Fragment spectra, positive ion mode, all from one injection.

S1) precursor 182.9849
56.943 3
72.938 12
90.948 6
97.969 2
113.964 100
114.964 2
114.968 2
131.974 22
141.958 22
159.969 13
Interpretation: Reads as inorganic or metal-containing ion. Elutes at 0.1 min.

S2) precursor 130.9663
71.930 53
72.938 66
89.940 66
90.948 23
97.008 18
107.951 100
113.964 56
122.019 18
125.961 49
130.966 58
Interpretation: Probably not a sample metabolite as such: iron adduct ion, FeC2H5NO2+. Elutes at 0.1 min.

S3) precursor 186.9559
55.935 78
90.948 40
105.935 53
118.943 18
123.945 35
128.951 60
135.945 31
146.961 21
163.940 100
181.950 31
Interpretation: Reads as inorganic or metal-containing ion. Elutes at 0.1 min.

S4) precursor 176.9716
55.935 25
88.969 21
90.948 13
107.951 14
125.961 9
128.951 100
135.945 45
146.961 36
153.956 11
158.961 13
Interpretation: Reads as inorganic or metal-containing ion. Elutes at 0.1 min.

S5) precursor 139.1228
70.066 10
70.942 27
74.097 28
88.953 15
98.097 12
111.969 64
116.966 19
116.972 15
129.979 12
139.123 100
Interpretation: Best ion formula, uncertain: C8H15N2+. Another ion of the same compound would help confirm this. Much of the strong signal is not assigned to this ion. Elutes at 0.1 min.

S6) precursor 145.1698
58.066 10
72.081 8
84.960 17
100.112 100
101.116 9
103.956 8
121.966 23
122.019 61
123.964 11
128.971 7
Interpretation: C8H21N2+; most likely C8H20N2 as [M+H]+. No structure assigned. Elutes at 0.1 min.

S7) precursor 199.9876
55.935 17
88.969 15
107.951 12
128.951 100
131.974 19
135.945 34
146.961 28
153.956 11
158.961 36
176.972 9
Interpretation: Reads as inorganic or metal-containing ion. Elutes at 0.1 min.

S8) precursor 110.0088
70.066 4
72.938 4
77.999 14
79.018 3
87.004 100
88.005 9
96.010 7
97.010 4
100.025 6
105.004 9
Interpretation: Probably not a sample metabolite as such: magnesium adduct ion, MgC3H4NO2+. Elutes at 0.1 min.

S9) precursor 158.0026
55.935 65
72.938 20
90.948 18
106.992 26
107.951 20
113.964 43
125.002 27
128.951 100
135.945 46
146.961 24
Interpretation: Reads as inorganic or metal-containing ion. Elutes at 0.1 min.

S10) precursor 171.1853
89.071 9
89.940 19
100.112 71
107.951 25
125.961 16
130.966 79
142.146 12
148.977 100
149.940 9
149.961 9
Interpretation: Best ion formula, uncertain: C10H23N2+. A better scan would help confirm this. Much of the strong signal is not assigned to this ion. Elutes at 0.1 min.

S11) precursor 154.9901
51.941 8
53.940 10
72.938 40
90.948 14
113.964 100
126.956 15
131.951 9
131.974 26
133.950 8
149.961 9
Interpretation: Reads as inorganic or metal-containing ion. Elutes at 0.1 min.

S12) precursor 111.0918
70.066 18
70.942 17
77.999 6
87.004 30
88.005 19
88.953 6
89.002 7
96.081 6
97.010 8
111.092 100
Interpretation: Best ion formula, uncertain: C6H11N2+. A better scan would help confirm this. Elutes at 0.1 min.

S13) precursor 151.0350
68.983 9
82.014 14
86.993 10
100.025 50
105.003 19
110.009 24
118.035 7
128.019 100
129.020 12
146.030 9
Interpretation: Probably not a sample metabolite as such: magnesium adduct ion, MgC5H7N2O2+. Elutes at 0.2 min.

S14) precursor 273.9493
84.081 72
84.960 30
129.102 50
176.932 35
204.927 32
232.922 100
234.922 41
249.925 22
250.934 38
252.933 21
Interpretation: Reads as inorganic or metal-containing ion. Elutes at 0.2 min.

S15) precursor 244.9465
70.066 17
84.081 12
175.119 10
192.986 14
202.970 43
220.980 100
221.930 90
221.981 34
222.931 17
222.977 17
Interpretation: Reads as inorganic or metal-containing ion. Elutes at 0.2 min.

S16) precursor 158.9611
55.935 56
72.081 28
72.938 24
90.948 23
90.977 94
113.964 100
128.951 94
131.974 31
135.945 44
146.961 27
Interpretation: Reads as inorganic or metal-containing ion. Elutes at 0.2 min.

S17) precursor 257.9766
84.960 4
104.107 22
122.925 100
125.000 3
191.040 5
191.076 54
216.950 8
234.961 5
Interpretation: Reads as inorganic or metal-containing ion. A better scan would help confirm this. Elutes at 0.2 min.

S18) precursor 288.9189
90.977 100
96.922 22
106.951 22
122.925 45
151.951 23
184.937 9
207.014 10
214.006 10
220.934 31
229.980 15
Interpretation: Reads as inorganic or metal-containing ion. Elutes at 0.2 min.

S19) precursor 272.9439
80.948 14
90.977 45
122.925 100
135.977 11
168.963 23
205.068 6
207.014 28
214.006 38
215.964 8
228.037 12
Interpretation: Reads as inorganic or metal-containing ion. Elutes at 0.2 min.

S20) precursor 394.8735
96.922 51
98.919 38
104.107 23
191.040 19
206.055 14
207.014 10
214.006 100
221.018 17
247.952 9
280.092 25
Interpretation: Low-mass fragments fit 104.107 C5H14NO+. No confident formula. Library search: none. Elutes at 0.2 min.

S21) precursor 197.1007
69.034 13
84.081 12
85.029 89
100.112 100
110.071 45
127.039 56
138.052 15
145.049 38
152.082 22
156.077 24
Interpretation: Low-mass fragments fit 69.034 C4H5O+. No confident formula. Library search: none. Elutes at 0.2 min.

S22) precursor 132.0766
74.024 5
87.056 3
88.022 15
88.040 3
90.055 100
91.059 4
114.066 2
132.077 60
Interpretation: [M+H]+ of C4H9N3O2; best candidate, uncertain: Creatine, CN(CC(=O)O)C(=N)N. Class: Carboxylic acids and derivatives. Elutes at 0.3 min.
Peaks:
- m/z 132.077 C4H10N3O2+ precursor
- m/z 90.055 C3H8NO2+ (loss of CH2N2)
- m/z 74.024 C2H4NO2+ (loss of C2H6N2)
Chance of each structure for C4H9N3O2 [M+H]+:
- Creatine, CN(CC(=O)O)C(=N)N (67%)
- other (33%)

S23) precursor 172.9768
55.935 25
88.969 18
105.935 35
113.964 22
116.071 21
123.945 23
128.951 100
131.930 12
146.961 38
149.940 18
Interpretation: Reads as inorganic or metal-containing ion. Elutes at 0.3 min.

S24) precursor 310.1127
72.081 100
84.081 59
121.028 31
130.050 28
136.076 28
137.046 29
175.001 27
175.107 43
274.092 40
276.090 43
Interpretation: Best ion formula, uncertain: C11H20NO9+. Elutes at 0.3 min.
Peaks:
- m/z 274.092 C11H16NO7+ (loss of 2 H2O)
- m/z 137.046 C4H9O5+
- m/z 136.076 C8H10NO+
- m/z 130.050 C5H8NO3+
- m/z 121.028 C7H5O2+
- m/z 84.081 C5H10N+
- m/z 72.081 C4H10N+

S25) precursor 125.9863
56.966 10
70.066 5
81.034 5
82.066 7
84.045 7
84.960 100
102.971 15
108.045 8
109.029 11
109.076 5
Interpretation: Probably not a sample metabolite as such: calcium adduct ion, CaC3H4NO2+. Elutes at 0.3 min.

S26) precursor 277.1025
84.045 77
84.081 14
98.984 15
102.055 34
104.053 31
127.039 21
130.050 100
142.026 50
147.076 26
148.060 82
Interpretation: [M+H]+ of C10H16N2O7; best candidate, uncertain: .gamma.-Glutamyl-L-glutamic Acid, NC(CCC(=O)NC(CCC(=O)O)C(=O)O)C(=O)O. Class: Carboxylic acids and derivatives. Elutes at 0.3 min.
Peaks:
- m/z 148.060 C5H10NO4+
- m/z 147.076 C5H11N2O3+
- m/z 142.026 C6H6O4+•
- m/z 130.050 C5H8NO3+
- m/z 127.039 C6H7O3+
- m/z 102.055 C4H8NO2+
- m/z 84.081 C5H10N+
- m/z 84.045 C4H6NO+
Chance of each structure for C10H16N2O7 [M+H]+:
- .gamma.-Glutamyl-L-glutamic Acid, NC(CCC(=O)NC(CCC(=O)O)C(=O)O)C(=O)O (58%)
- Glu-glu, NC(CCC(=O)O)C(=O)NC(CCC(=O)O)C(=O)O (11%)
- 2-[(4-amino-1-carboxy-4-oxobutyl)amino]pentanedioic acid, NC(=O)CCC(NC(CCC(=O)O)C(=O)O)C(=O)O (3%)
- other (28%)

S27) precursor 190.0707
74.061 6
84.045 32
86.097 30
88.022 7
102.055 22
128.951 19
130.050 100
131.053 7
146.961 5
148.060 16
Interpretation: [M+H]+ of C7H11NO5; best candidate, uncertain: N-acetyl-dl-glutamic acid, CC(=O)NC(CCC(=O)O)C(=O)O. Class: Carboxylic acids and derivatives. Elutes at 0.4 min.
Peaks:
- m/z 148.060 C5H10NO4+ (loss of C2H2O)
- m/z 130.050 C5H8NO3+ (loss of C2H4O2)
- m/z 102.055 C4H8NO2+ (loss of C3H4O3)
- m/z 84.045 C4H6NO+
- m/z 74.061 C3H8NO+
Chance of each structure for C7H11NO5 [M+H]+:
- N-acetyl-dl-glutamic acid, CC(=O)NC(CCC(=O)O)C(=O)O (60%)
- other (40%)

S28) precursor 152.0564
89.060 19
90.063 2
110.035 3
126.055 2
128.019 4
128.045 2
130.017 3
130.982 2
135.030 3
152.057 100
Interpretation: Best ion formula, uncertain: C5H6N5O+. Elutes at 0.4 min.

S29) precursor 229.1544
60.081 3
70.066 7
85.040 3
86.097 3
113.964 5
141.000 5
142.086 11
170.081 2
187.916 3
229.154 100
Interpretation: Best ion formula, uncertain: C11H21N2O3+. Elutes at 0.4 min.
Peaks:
- m/z 229.154 C11H21N2O3+ precursor
- m/z 170.081 C8H12NO3+ (loss of C3H9N)
- m/z 142.086 C7H12NO2+ (loss of C4H9NO)
- m/z 86.097 C5H12N+
- m/z 85.040 C3H5N2O+
- m/z 70.066 C4H8N+
- m/z 60.081 C3H10N+

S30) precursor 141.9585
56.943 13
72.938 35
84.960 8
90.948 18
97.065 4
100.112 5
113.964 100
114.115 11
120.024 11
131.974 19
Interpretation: Reads as inorganic or metal-containing ion. Elutes at 0.4 min.

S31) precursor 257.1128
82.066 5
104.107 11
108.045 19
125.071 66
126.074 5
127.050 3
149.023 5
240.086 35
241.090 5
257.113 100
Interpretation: [M+H]+ of C11H16N2O5; best candidate, uncertain: 1-(beta-Ribofuranosyl)-1,4-dihydronicotinamide, NC(=O)C1=CN(C2OC(CO)C(O)C2O)C=CC1. Elutes at 0.4 min.
Peaks:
- m/z 257.113 C11H17N2O5+ precursor
- m/z 240.086 C11H14NO5+ (loss of NH3)
- m/z 149.023 C8H5O3+
- m/z 127.050 C5H7N2O2+
- m/z 125.071 C6H9N2O+
- m/z 108.045 C6H6NO+
- m/z 104.107 C5H14NO+
- m/z 82.066 C5H8N+
Chance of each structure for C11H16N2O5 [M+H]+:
- 1-(beta-Ribofuranosyl)-1,4-dihydronicotinamide, NC(=O)C1=CN(C2OC(CO)C(O)C2O)C=CC1 (52%)
- O=C(NC1OC(CO)C(O)C1O)C1=CN=CCC1 (4%)
- other (44%)

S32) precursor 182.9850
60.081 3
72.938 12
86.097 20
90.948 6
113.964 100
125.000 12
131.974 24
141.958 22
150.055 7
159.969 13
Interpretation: Reads as inorganic or metal-containing ion. Elutes at 0.4 min.

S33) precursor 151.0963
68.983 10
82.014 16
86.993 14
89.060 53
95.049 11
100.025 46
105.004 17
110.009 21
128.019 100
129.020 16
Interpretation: Composition C6H15O4+; not identified further. Much of the strong signal is not assigned to this ion. Elutes at 0.4 min.

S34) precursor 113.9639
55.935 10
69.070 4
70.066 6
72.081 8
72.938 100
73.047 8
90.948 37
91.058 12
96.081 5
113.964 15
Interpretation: Probably not a sample metabolite as such: iron adduct ion, FeC2H4NO+. Elutes at 0.4 min.

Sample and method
Sample origin: Homo sapiens
Acquired on: Q Exactive
Study design: Untargeted LC-MS metabolomics of post-mortem brain tissue from a large cohort of older adults.
Material: brain tissue
Data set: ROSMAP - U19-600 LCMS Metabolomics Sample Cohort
